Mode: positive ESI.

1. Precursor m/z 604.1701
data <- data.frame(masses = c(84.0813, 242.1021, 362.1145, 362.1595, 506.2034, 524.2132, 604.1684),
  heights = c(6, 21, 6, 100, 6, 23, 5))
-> Mass differences fit SO3 to 524.2132. Small ions: 84.0813 C5H10N+. Tentative formulas, best first: C25H34NO14S+, score 0.22. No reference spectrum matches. Retention 214 s.

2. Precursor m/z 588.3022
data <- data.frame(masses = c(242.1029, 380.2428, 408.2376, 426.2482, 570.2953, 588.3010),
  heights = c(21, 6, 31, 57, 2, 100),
  annotation = c("C11H16NO5+", "C21H34NO5+", "C22H34NO6+", "C22H36NO7+", NA, "precursor"))
-> Best ion formula, uncertain: C28H46NO12+. Retention 220 s.

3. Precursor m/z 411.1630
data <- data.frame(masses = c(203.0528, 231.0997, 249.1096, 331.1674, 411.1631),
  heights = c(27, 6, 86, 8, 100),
  annotation = c("C6H12NaO6+", "C12H16NaO3+", "C12H18NaO4+", NA, "precursor"))
-> Likely formula C18H28O9 ([M+Na]+, ion C18H28NaO9+). Retention 224 s.
Chance of each structure for C18H28O9 [M+Na]+: 7% 12:4+3O fatty acyl hexoside, O=C(O)CC1CCC(=O)C1CC=CCCOC1OC(CO)C(O)C(O)C1O; 7% beta-Glucopyranosyl-11-hydroxyjasmonic acid, CC(C=CCC1C(=O)CCC1CC(=O)O)OC1OC(CO)C(O)C(O)C1O; 4% CC=CC(CC1C(=O)CCC1CC(=O)O)OC1OC(CO)C(O)C(O)C1O; 82% not listed

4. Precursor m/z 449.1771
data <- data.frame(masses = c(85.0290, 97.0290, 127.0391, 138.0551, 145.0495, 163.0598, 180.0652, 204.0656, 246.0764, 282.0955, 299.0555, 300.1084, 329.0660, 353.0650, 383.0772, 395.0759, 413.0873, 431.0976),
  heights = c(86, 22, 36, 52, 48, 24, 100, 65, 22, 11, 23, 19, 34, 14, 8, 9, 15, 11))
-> Tentative formulas, best first: C18H29N2O11+, score 0.67. If right, neutral C18H28N2O11, [M+H]+. Assuming C18H29N2O11+: peaks explained: 300.1084 C13H18NO7+, 246.0764 C13H12NO4+, 204.0656 C11H10NO3+, 180.0652 C9H10NO3+, 163.0598 C6H11O5+, 145.0495 C6H9O4+, 138.0551 C7H8NO2+, 127.0391 C6H7O3+, 97.0290 C5H5O2+, 85.0290 C4H5O2+. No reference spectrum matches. Retention 225 s.

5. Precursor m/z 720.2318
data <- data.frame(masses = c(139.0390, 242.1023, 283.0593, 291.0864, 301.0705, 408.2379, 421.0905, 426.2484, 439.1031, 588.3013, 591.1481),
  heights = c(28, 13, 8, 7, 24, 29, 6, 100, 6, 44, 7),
  annotation = c("C7H7O3+", "C11H16NO5+", "C16H11O5+", "C15H15O6+", "C16H13O6+", "C22H34NO6+", NA, "C22H36NO7+", NA, NA, NA))
-> Best ion formula, uncertain: C30H42NO19+. Another ion of the same compound would help confirm this. Retention 226 s.

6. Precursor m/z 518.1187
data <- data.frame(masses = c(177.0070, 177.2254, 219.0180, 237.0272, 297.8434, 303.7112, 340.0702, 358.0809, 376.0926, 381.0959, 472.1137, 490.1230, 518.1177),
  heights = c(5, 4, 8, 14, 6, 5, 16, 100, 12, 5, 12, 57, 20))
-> Mass differences fit CO to 490.1230, CH2O2 to 472.1137. Tentative formulas, best first: C22H26NNaO10P+, score 0.33. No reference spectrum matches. Retention 227 s.

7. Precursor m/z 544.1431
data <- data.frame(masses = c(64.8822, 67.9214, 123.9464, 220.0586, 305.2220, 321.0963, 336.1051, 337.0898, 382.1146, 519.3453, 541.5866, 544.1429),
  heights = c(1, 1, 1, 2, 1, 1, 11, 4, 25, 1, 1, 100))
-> Tentative formulas, best first: C24H27NNaO12+, score 0.50. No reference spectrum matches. Retention 235 s.

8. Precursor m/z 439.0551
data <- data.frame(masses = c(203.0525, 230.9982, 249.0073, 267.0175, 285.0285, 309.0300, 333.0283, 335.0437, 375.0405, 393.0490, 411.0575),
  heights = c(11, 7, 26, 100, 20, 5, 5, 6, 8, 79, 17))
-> Mass differences fit CH2O2 to 393.0490. Tentative formulas, best first: C21H17ClNaO7+, score 0.17. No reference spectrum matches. Retention 243 s.

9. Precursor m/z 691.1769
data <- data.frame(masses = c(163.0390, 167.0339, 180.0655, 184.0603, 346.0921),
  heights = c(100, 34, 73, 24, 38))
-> Tentative formulas, best first: C34H31N2O14+, score 0.26. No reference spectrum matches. Retention 244 s.

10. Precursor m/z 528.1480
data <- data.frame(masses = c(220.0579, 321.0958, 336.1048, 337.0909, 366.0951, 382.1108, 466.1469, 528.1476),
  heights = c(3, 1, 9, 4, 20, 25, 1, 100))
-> Mass differences fit C6H10O5 to 366.0951. Tentative formulas, best first: C19H31NO14P+, score 0.63. Assuming C19H31NO14P+: assigned ions: 466.1469 C18H29NO11P+, 382.1108 C10H25NO12P+, 366.0951 C13H21NO9P+, 336.1048 C9H23NO10P+, 220.0579 C4H15NO7P+. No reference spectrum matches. Retention 253 s.

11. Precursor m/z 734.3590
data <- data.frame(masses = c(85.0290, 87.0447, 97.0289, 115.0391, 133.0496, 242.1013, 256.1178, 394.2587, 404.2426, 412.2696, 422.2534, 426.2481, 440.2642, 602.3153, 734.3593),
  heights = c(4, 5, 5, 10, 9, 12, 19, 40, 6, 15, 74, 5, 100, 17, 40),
  annotation = c("C4H5O2+", "C4H7O2+", "C5H5O2+", "C5H7O3+", "C5H9O4+", NA, "C12H18NO5+", "C22H36NO5+", "C23H34NO5+", "C22H38NO6+", "C23H36NO6+", "C22H36NO7+", "C23H38NO7+", NA, "precursor"))
-> Best ion formula, uncertain: C34H56NO16+. Retention 256 s.

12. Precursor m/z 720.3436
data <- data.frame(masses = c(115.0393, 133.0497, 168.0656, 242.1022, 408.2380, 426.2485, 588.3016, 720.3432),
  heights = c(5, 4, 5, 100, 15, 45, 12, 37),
  annotation = c("C5H7O3+", "C5H9O4+", "C8H10NO3+", "C11H16NO5+", "C22H34NO6+", "C22H36NO7+", NA, "precursor"))
-> Best ion formula, uncertain: C31H55NNaO16+. Another ion of the same compound would help confirm this. Retention 257 s.

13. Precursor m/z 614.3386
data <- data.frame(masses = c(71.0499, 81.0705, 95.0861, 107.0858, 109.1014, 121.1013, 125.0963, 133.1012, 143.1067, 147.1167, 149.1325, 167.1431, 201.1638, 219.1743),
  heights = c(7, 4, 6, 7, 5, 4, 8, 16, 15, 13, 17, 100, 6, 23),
  annotation = c("C4H7O+", "C6H9+", "C7H11+", "C8H11+", "C8H13+", "C9H13+", "C8H13O+", "C10H13+", "C8H15O2+", "C11H15+", "C11H17+", "C11H19O+", "C15H21+", "C15H23O+"))
-> Best ion formula, uncertain: C27H52NO14+. Retention 258 s.
Chance of each structure for C27H48O14 [M+NH4]+: 15% CC(C)(O)C1CCC2(C)C(O)CCC(C)(O)C2C1OC1OC(COC2OC(CO)C(O)C(O)C2O)C(O)C(O)C1O; 85% not listed

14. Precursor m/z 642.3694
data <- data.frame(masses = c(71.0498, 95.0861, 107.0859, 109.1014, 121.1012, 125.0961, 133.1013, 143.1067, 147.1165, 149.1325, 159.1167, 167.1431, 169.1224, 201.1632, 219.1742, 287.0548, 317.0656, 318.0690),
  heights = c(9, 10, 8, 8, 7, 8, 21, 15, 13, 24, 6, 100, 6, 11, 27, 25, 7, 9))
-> Tentative formulas, best first: C29H56NO14+, score 0.82. If right, neutral C29H52O14, [M+NH4]+. Assuming C29H56NO14+: peaks explained: 317.0656 C16H13O7+, 287.0548 C15H11O6+, 219.1742 C15H23O+, 201.1632 C15H21+, 169.1224 C10H17O2+, 167.1431 C11H19O+, 159.1167 C12H15+, 149.1325 C11H17+, 147.1165 C11H15+, 143.1067 C8H15O2+, 133.1013 C10H13+, 125.0961 C8H13O+, 121.1012 C9H13+, 109.1014 C8H13+, 107.0859 C8H11+, 95.0861 C7H11+, 71.0498 C4H7O+. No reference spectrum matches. Retention 258 s.

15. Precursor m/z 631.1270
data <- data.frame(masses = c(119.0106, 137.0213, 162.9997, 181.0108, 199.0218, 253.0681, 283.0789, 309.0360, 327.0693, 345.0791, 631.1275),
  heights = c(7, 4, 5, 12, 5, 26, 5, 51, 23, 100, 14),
  annotation = c("C5H4NaO2+", "C5H6NaO3+", "C6H4NaO4+", "C6H6NaO5+", "C6H8NaO6+", "C10H14NaO6+", "C11H16NaO7+", "C15H10NaO6+", "C12H16NaO9+", "C12H18NaO10+", "precursor"))
-> [M+Na]+ of C27H28O16; a weak lead is CC1OC(OC2C(Oc3c(-c4ccc(O)cc4)oc4cc(O)cc(O)c4c3=O)OC(C(=O)O)C(O)C2O)C(O)C(O)C1O or something close to it. Likely class: Flavonoids. Retention 268 s.

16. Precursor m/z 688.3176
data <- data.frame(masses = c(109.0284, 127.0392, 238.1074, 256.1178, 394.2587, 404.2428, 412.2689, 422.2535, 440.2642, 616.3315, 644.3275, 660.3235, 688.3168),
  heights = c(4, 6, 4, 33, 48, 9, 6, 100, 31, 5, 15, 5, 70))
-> Mass differences fit CO2 to 644.3275. Tentative formulas, best first: C32H50NO15+, score 0.77. Assuming C32H50NO15+: fragments: 660.3235 C31H50NO14+, 644.3275 C31H50NO13+, 616.3315 C30H50NO12+, 440.2642 C23H38NO7+, 422.2535 C23H36NO6+, 412.2689 C22H38NO6+, 404.2428 C23H34NO5+, 394.2587 C22H36NO5+, 256.1178 C12H18NO5+, 238.1074 C12H16NO4+, 127.0392 C6H7O3+, 109.0284 C6H5O2+. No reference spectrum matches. Retention 268 s.

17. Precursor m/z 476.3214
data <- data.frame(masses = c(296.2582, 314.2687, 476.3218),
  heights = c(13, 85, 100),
  annotation = c("C18H34NO2+", "C18H36NO3+", "precursor"))
-> Likely formula C24H45NO8 ([M+H]+, ion C24H46NO8+). Retention 269 s.

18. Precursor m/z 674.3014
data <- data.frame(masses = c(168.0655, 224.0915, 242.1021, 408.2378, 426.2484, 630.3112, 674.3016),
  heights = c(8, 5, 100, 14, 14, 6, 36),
  annotation = c("C8H10NO3+", "C11H14NO4+", "C12H15N2NaO2+•", NA, NA, "C41H41N3NaO2+ (CO2 lost)", "precursor"))
-> Best ion formula, uncertain: C42H41N3NaO4+. Another ion of the same compound would help confirm this. Retention 270 s.

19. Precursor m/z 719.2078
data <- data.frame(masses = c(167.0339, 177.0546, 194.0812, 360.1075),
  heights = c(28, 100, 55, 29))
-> Tentative formulas, best first: C36H35N2O14+, score 0.14. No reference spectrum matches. Retention 272 s.

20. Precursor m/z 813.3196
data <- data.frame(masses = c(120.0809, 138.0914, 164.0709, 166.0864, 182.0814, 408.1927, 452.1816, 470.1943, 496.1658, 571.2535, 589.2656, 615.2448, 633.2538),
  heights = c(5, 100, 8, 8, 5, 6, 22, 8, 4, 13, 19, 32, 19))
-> Mass differences fit C6H12O6 to 633.2538. Small ions: 138.0914 C8H12NO+. No formula scored well. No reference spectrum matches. Retention 273 s.

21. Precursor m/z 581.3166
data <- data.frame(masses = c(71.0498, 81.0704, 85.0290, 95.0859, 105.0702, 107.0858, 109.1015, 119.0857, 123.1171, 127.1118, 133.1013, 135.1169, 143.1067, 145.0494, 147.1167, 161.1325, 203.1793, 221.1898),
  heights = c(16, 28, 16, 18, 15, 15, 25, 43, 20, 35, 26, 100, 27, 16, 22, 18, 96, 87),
  annotation = c("C4H7O+", "C6H9+", "C4H5O2+", "C7H11+", "C8H9+", "C8H11+", "C8H13+", "C9H11+", "C9H15+", "C8H15O+", "C10H13+", "C10H15+", "C8H15O2+", "C6H9O4+", "C11H15+", "C12H17+", "C15H23+", "C15H25O+"))
-> Likely formula C27H48O13 ([M+H]+, ion C27H49O13+). Retention 279 s.

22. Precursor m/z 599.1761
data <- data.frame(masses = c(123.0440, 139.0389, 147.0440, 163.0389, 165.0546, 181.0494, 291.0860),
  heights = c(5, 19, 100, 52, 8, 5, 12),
  annotation = c("C7H7O2+", "C7H7O3+", "C9H7O2+", "C9H7O3+", "C9H9O3+", "C9H9O4+", "C15H15O6+"))
-> Best ion formula, uncertain: C30H31O13+. Retention 282 s.

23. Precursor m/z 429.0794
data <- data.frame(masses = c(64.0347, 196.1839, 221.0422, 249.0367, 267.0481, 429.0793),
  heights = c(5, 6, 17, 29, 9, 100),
  annotation = c(NA, NA, "C9H10NaO5+", "C10H10NaO6+", "C10H12NaO7+", "precursor"))
-> Best ion formula, uncertain: C19H18NaO10+. Retention 284 s.

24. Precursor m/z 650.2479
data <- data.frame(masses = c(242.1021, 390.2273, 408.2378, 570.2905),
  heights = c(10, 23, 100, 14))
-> Mass differences fit SO3 to 570.2905. Tentative formulas, best first: C28H44NO14S+, score 0.14. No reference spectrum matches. Retention 286 s.

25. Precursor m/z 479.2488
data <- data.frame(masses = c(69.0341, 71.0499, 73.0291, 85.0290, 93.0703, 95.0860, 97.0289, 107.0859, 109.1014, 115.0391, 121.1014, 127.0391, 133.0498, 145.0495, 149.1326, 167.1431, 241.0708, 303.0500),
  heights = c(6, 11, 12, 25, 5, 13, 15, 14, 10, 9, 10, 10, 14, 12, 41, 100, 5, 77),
  annotation = c("C4H5O+", "C4H7O+", "C3H5O2+", "C4H5O2+", "C7H9+", "C7H11+", "C5H5O2+", "C8H11+", "C8H13+", "C5H7O3+", "C9H13+", "C6H7O3+", "C5H9O4+", "C6H9O4+", "C11H17+", "C11H19O+", "C11H13O6+", NA))
-> Likely formula C22H38O11 ([M+H]+, ion C22H39O11+). Retention 301 s.

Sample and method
Organism or sample type: Microsorum musifolium
Mass spectrometer: Orbitrap Fusion
Study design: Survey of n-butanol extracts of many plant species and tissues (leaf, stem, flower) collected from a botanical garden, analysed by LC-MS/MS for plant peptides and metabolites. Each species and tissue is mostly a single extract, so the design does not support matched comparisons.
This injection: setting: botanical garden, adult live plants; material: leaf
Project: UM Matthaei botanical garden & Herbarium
Tags: Plant peptides
